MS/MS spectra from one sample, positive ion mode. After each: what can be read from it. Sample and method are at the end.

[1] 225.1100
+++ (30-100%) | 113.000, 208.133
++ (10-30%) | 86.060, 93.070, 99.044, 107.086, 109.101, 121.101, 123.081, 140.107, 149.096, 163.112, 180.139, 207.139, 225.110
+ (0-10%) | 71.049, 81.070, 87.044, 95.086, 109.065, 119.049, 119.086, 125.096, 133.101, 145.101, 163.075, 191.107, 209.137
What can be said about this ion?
Tentative composition C10H18NaO4+. This ion alone may not settle the call. Much of the strong signal is not assigned to this ion. RT = 3.6 min

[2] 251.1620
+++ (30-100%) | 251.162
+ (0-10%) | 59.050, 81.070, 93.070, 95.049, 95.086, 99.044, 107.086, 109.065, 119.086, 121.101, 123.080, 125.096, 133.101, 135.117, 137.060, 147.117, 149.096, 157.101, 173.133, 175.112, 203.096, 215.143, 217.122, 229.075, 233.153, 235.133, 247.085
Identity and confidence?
Tentative composition C13H24NaO3+. Confidence 0.77. RT = 3.6 min.
Annotated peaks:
59.050 C3H7O+
81.070 C6H9+
93.070 C7H9+
95.049 C6H7O+
95.086 C7H11+
99.044 C5H7O2+
107.086 C8H11+
109.065 C7H9O+
119.086 C9H11+
121.101 C9H13+
123.080 C8H11O+
125.096 C8H13O+
133.101 C10H13+
135.117 C10H15+
147.117 C11H15+
149.096 C10H13O+
173.133 C13H17+
251.162 C13H24NaO3+ (precursor)

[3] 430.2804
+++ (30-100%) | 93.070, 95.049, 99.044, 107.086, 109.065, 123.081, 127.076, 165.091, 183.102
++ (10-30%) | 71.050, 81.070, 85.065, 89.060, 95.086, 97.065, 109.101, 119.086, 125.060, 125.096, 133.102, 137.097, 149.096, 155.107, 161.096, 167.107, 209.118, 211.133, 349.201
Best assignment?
Ion C22H40NO7+, likely [M+NH4]+ of C22H36O7; structure open. This scan alone may not settle the call. Confidence 0.90. RT = 3.5 min.
Annotated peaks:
71.050 C4H7O+
81.070 C6H9+
85.065 C5H9O+
89.060 C4H9O2+
93.070 C7H9+
95.049 C6H7O+
95.086 C7H11+
97.065 C6H9O+
99.044 C5H7O2+
107.086 C8H11+
109.065 C7H9O+
109.101 C8H13+
119.086 C9H11+
123.081 C8H11O+
125.060 C7H9O2+
125.096 C8H13O+
127.076 C7H11O2+
133.102 C10H13+
137.097 C9H13O+
149.096 C10H13O+
155.107 C9H15O2+
161.096 C11H13O+
165.091 C10H13O2+
167.107 C10H15O2+
183.102 C10H15O3+
209.118 C12H17O3+
211.133 C12H19O3+
349.201 C20H29O5+

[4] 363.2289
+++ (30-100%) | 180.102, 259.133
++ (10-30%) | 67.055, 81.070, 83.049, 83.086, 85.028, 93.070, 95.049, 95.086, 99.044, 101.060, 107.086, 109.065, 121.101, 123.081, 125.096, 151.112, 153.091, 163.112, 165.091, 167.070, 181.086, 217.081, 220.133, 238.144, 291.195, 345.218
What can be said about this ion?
Neutral losses: H2O to 345.218. Candidate ion formulas, none certain: C20H31N2O4+ (score 0.63, explains 94%). The first would be C20H30N2O4 as [M+H]+. Under C20H31N2O4+: fragment formulas: 345.218 C20H29N2O3+, 291.195 C18H27O3+, 259.133 C16H19O3+, 238.144 C13H20NO3+, 220.133 C13H18NO2+, 181.086 C10H13O3+, 180.102 C10H14NO2+, 167.070 C9H11O3+, 165.091 C10H13O2+, 163.112 C11H15O+, 153.091 C9H13O2+, 151.112 C10H15O+, 125.096 C8H13O+, 123.081 C8H11O+, 121.101 C9H13+, 109.065 C7H9O+, 107.086 C8H11+, 101.060 C5H9O2+, 99.044 C5H7O2+, 95.086 C7H11+, 95.049 C6H7O+, 93.070 C7H9+, 85.028 C4H5O2+, 83.086 C6H11+, 83.049 C5H7O+, 81.070 C6H9+, 67.055 C5H7+. RT = 3.6 min

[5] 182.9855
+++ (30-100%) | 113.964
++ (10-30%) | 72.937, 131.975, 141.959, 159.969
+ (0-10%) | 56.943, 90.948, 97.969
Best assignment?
Likely inorganic or metal-containing ion. Confidence 0.80. RT = 3.5 min

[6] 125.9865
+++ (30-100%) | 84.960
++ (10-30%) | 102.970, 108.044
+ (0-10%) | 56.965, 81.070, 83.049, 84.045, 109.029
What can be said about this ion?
Probably not a sample metabolite as such: calcium adduct ion, CaC3H4NO2+. Confidence 0.65. RT = 3.6 min

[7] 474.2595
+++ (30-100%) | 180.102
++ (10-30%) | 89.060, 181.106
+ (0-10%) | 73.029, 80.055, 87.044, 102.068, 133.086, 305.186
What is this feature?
Fragments with one fitting formula: 133.086 C6H13O3+, 89.060 C4H9O2+, 73.029 C3H5O2+. Candidate ion formulas, none certain: C25H36N3O6+ (score 0.36, explains 93%). RT = 3.4 min

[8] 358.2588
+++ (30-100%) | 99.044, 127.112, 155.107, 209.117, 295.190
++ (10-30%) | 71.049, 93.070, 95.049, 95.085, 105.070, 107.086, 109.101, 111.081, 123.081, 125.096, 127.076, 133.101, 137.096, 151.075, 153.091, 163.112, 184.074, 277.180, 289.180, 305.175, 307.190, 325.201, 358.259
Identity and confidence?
Tentative composition C19H36NO5+. Confidence 0.64. RT = 3.6 min.
Annotated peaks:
71.049 C4H7O+
93.070 C7H9+
95.049 C6H7O+
95.085 C7H11+
99.044 C5H7O2+
105.070 C8H9+
107.086 C8H11+
109.101 C8H13+
111.081 C7H11O+
123.081 C8H11O+
125.096 C8H13O+
127.076 C7H11O2+
127.112 C8H15O+
133.101 C10H13+
137.096 C9H13O+
151.075 C9H11O2+
153.091 C9H13O2+
155.107 C9H15O2+
163.112 C11H15O+
184.074 C9H12O4+•
277.180 C17H25O3+
295.190 C17H27O4+
358.259 C19H36NO5+ (precursor)

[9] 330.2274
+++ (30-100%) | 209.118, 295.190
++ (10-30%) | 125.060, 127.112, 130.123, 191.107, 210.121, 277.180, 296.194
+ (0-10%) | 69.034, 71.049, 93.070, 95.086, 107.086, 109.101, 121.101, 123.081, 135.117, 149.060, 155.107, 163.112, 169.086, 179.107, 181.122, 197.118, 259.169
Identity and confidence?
Ion C17H32NO5+, likely [M+NH4]+ of C17H28O5; structure open. Much of the strong signal is not assigned to this ion. RT = 3.6 min

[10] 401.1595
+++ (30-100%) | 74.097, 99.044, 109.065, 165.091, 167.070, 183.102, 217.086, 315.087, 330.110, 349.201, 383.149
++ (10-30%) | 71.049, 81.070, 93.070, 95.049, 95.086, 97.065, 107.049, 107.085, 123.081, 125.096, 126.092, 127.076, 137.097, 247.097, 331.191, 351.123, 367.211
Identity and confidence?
Neutral losses: H2O to 383.149. Fragments with one fitting formula: 137.097 C9H13O+, 127.076 C7H11O2+, 126.092 C7H12NO+, 125.096 C8H13O+, 123.081 C8H11O+, 109.065 C7H9O+, 107.085 C8H11+, 107.049 C7H7O+, 99.044 C5H7O2+, 97.065 C6H9O+, 95.086 C7H11+, 95.049 C6H7O+, 93.070 C7H9+, 81.070 C6H9+, 74.097 C4H12N+, 71.049 C4H7O+. RT = 3.5 min

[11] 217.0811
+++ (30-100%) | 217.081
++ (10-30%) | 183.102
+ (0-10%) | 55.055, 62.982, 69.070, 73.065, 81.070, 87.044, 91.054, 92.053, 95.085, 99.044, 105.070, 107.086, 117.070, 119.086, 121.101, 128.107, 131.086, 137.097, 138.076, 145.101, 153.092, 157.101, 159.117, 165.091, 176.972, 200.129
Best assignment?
Fragments with one fitting formula: 157.101 C12H13+, 131.086 C10H11+, 117.070 C9H9+, 105.070 C8H9+, 99.044 C5H7O2+, 91.054 C7H7+, 87.044 C4H7O2+, 73.065 C4H9O+, 55.055 C4H7+. RT = 3.7 min

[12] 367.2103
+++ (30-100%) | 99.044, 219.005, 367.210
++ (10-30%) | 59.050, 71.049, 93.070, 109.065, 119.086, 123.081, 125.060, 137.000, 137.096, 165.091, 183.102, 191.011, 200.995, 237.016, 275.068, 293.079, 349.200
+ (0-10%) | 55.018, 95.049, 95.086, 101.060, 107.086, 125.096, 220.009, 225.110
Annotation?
Tentative composition C18H32NaO6+. Confidence 0.64. RT = 3.5 min.
Annotated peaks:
55.018 C3H3O+
59.050 C3H7O+
71.049 C4H7O+
93.070 C7H9+
95.049 C6H7O+
95.086 C7H11+
99.044 C5H7O2+
101.060 C5H9O2+
107.086 C8H11+
109.065 C7H9O+
119.086 C9H11+
123.081 C8H11O+
125.060 C7H9O2+
125.096 C8H13O+
137.096 C9H13O+
165.091 C10H13O2+
183.102 C10H15O3+
225.110 C10H18NaO4+
349.200 C18H30NaO5+
367.210 C18H32NaO6+ (precursor)

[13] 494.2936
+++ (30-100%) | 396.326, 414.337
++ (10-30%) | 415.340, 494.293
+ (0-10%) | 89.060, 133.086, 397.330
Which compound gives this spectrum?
Ion C27H44NO5S+, likely [M+H]+ of C27H43NO5S; structure open. Confidence 0.79. RT = 3.5 min.
Annotated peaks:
396.326 C27H42NO+
414.337 C27H44NO2+
494.293 C27H44NO5S+ (precursor)

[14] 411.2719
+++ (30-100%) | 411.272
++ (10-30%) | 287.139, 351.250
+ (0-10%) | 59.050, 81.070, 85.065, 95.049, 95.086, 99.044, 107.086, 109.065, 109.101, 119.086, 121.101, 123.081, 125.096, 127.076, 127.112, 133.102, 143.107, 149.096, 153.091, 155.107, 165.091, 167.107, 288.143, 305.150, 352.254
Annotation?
Ion C21H40NaO6+, likely [M+Na]+ of C21H40O6; structure open. This ion alone may not settle the call. Confidence 0.79. RT = 3.6 min.
Annotated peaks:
59.050 C3H7O+
81.070 C6H9+
85.065 C5H9O+
95.049 C6H7O+
95.086 C7H11+
99.044 C5H7O2+
107.086 C8H11+
109.065 C7H9O+
109.101 C8H13+
119.086 C9H11+
121.101 C9H13+
123.081 C8H11O+
125.096 C8H13O+
127.076 C7H11O2+
127.112 C8H15O+
133.102 C10H13+
143.107 C8H15O2+
149.096 C10H13O+
153.091 C9H13O2+
155.107 C9H15O2+
165.091 C10H13O2+
167.107 C10H15O2+
351.250 C19H36NaO4+
411.272 C21H40NaO6+ (precursor)

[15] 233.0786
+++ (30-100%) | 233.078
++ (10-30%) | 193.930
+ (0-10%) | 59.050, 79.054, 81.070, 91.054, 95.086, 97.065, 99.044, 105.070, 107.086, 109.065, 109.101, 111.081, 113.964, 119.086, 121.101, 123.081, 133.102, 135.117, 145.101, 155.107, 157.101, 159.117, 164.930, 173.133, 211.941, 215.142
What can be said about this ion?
Ion C11H14NaO4+, likely [M+Na]+ of C11H14O4; structure open. This scan alone may not settle the call. Confidence 0.90. RT = 3.5 min.
Annotated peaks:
59.050 C3H7O+
79.054 C6H7+
81.070 C6H9+
91.054 C7H7+
95.086 C7H11+
97.065 C6H9O+
99.044 C5H7O2+
105.070 C8H9+
107.086 C8H11+
109.065 C7H9O+
109.101 C8H13+
111.081 C7H11O+
119.086 C9H11+
121.101 C9H13+
123.081 C8H11O+
233.078 C11H14NaO4+ (precursor)

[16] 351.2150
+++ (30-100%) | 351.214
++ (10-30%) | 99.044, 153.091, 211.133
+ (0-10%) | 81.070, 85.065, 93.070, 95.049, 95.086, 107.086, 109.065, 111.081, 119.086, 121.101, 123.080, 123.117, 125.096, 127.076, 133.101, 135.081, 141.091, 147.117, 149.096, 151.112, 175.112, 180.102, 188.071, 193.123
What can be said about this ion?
Fragments with one fitting formula: 151.112 C10H15O+, 149.096 C10H13O+, 147.117 C11H15+, 141.091 C8H13O2+, 135.081 C9H11O+, 133.101 C10H13+, 127.076 C7H11O2+, 125.096 C8H13O+, 123.117 C9H15+, 123.080 C8H11O+, 121.101 C9H13+, 119.086 C9H11+, 111.081 C7H11O+, 109.065 C7H9O+, 107.086 C8H11+, 99.044 C5H7O2+, 95.086 C7H11+, 95.049 C6H7O+, 93.070 C7H9+, 85.065 C5H9O+, 81.070 C6H9+. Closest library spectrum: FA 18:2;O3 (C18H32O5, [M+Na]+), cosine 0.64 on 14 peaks; too weak to name it. RT = 3.6 min

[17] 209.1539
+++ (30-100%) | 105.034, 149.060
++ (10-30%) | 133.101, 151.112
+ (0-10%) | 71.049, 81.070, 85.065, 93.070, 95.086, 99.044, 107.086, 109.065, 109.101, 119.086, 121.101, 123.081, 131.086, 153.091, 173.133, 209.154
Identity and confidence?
Ion C13H21O2+, likely [M+H]+ of C13H20O2; structure open. Much of the strong signal is not assigned to this ion. RT = 3.5 min

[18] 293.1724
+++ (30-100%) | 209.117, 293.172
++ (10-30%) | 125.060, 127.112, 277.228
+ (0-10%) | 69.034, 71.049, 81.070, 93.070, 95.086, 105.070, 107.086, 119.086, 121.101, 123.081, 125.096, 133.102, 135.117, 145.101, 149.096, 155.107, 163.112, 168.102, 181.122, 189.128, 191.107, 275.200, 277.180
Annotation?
Tentative composition C15H26NaO4+. This spectrum alone may not be enough to confirm it. Confidence 0.66. RT = 3.6 min.
Annotated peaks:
69.034 C4H5O+
71.049 C4H7O+
81.070 C6H9+
93.070 C7H9+
95.086 C7H11+
105.070 C8H9+
107.086 C8H11+
119.086 C9H11+
121.101 C9H13+
123.081 C8H11O+
125.060 C7H9O2+
125.096 C8H13O+
127.112 C8H15O+
133.102 C10H13+
135.117 C10H15+
145.101 C11H13+
149.096 C10H13O+
155.107 C9H15O2+
163.112 C11H15O+
181.122 C11H17O2+
189.128 C13H17O+
191.107 C12H15O2+
209.117 C12H17O3+
293.172 C15H26NaO4+ (precursor)

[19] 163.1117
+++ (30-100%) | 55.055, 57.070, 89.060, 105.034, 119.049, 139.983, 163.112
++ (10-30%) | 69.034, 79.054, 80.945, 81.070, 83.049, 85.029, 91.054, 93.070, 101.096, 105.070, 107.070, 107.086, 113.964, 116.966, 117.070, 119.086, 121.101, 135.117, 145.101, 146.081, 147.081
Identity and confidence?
The ion is C11H15O+. Confidence 1.00. RT = 3.6 min.
Annotated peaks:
55.055 C4H7+
57.070 C4H9+
69.034 C4H5O+
79.054 C6H7+
81.070 C6H9+
83.049 C5H7O+
91.054 C7H7+
93.070 C7H9+
105.034 C7H5O+
105.070 C8H9+
107.086 C8H11+
117.070 C9H9+
119.049 C8H7O+
119.086 C9H11+
121.101 C9H13+
135.117 C10H15+
145.101 C11H13+
147.081 C10H11O+
163.112 C11H15O+ (precursor)

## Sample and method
Source: Homo sapiens
Mass spectrometer: Q Exactive
Study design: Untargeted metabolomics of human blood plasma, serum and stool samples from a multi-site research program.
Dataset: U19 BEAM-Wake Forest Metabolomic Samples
